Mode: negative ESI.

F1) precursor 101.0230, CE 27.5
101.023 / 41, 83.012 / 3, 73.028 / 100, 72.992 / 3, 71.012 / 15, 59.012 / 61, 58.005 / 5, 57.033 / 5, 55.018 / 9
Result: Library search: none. Formula: undetermined. Mass differences fit CO to 73.028, CH2O to 71.012, C2H2O to 59.012.

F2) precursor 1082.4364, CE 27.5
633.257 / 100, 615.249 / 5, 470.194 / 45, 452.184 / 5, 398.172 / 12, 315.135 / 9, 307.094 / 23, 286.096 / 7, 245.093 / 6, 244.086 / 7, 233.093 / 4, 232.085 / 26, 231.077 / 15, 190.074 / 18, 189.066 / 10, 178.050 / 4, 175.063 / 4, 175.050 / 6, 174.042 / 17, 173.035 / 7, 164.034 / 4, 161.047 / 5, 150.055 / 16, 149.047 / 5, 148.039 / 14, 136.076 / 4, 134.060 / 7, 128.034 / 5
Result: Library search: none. Formula: undetermined. Fragments with one fitting formula: 174.042 C7H4N5O-, 149.047 C6H5N4O-.

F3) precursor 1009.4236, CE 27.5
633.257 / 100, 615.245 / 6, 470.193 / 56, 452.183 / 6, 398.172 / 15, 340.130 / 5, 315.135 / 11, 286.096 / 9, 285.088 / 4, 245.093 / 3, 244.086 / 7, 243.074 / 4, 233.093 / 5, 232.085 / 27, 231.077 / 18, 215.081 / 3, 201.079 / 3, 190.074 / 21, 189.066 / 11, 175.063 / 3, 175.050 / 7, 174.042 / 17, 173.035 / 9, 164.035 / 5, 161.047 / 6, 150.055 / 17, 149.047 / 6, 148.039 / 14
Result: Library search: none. Formula: undetermined. Fragments with one fitting formula: 174.042 C7H4N5O-, 149.047 C6H5N4O-.

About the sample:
Organism listed for the study: Physcomitrium patens
Mass spectrometer: Q Exactive
Dataset: Reference metabolome of Physcomitrium patens, several tissues, redundant spectra removed
